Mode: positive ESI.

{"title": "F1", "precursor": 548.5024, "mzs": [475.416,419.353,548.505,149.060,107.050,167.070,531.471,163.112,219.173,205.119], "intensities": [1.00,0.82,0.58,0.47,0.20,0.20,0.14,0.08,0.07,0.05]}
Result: Tentatively Irganox 1076, CCCCCCCCCCCCCCCCCCOC(=O)CCc1cc(C(C)(C)C)c(O)c(C(C)(C)C)c1 or a related isomer (C35H62O3, [M+NH4]+). Class: Fatty Acyls. It comes off at 8.3 min.
Candidates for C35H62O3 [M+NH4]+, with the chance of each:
Irganox 1076, CCCCCCCCCCCCCCCCCCOC(=O)CCc1cc(C(C)(C)C)c(O)c(C(C)(C)C)c1 0.62
octadecyl 3-(2,3-ditert-butyl-4-hydroxyphenyl)propanoate, CCCCCCCCCCCCCCCCCCOC(=O)CCc1ccc(O)c(C(C)(C)C)c1C(C)(C)C 0.03
none of these 0.35
Peak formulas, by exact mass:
548.505 C35H66NO3+ precursor
475.416 C31H55O3+
419.353 C27H47O3+
167.070 C9H11O3+
163.112 C11H15O+
149.060 C9H9O2+
107.050 C7H7O+

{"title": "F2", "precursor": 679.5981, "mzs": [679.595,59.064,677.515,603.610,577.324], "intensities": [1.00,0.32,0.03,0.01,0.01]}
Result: Tentative composition C41H79N2O5+. Another ion of the same compound would help confirm this. It comes off at 8.2 min.

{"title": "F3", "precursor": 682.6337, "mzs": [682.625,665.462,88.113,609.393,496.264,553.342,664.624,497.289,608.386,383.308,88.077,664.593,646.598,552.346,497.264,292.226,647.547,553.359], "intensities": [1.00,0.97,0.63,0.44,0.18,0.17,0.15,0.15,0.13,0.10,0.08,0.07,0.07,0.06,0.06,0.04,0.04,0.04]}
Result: Precursor loses H2O to 664.624. Low-mass fragments fit 88.077 C4H10NO+. Formula: undetermined. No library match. It comes off at 8.1 min.

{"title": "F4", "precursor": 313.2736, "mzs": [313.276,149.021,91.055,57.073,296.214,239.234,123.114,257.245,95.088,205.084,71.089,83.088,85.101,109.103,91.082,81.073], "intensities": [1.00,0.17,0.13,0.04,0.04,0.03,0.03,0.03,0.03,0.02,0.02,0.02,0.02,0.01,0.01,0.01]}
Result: Tentative composition C19H37O3+. The call may need more than this one scan. It comes off at 8.0 min.

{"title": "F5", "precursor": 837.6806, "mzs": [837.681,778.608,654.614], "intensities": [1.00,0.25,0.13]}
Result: Likely the lipid SM 42:1;O2 (C47H95N2O6P, [M+Na]+). It comes off at 8.2 min.
Peak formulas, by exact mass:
837.681 C47H95N2NaO6P+ precursor
778.608 C44H86NNaO6P+

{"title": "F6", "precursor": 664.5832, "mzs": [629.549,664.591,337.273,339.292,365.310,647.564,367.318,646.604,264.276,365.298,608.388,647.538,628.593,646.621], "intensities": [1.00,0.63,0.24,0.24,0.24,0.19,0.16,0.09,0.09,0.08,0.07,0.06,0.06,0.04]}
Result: The ion is C41H78NO5+. Class: Glycerolipids. A better scan would help confirm this. It comes off at 8.2 min.
Peak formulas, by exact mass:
664.591 C41H78NO5+ precursor
647.564 C41H75O5+
629.549 C41H73O4+
365.310 C26H39N+•
339.292 C21H39O3+
337.273 C21H37O3+

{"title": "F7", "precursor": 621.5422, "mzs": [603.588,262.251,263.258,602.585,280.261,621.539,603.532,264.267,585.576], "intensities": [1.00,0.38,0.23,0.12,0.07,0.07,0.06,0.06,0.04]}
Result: Tentative composition C39H73O5+. Some main peaks are unassigned, so the spectrum may be mixed. It comes off at 8.1 min.

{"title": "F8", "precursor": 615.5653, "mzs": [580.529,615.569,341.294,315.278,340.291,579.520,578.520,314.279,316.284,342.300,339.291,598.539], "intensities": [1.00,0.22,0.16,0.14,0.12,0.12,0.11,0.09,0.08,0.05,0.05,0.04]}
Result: Precursor loses H2O + NH3 to 580.529. Tentative formulas, best first: C36H75N2O5+ (65% of fragment height). The first would be C36H71NO5 as [M+NH4]+. If C36H75N2O5+: main product ions: 598.539 C36H72NO5+, 580.529 C36H70NO4+, 316.284 C18H38NO3+. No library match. It comes off at 8.1 min.

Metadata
Organism: Homo sapiens
Study design: Plasma lipidomics of patients with metabolic syndrome across several clinic visits, compared with control subjects. Pooled plasma, experiment pools and lipid standards serve as quality controls.
Material: plasma
Clinical group: control
Study: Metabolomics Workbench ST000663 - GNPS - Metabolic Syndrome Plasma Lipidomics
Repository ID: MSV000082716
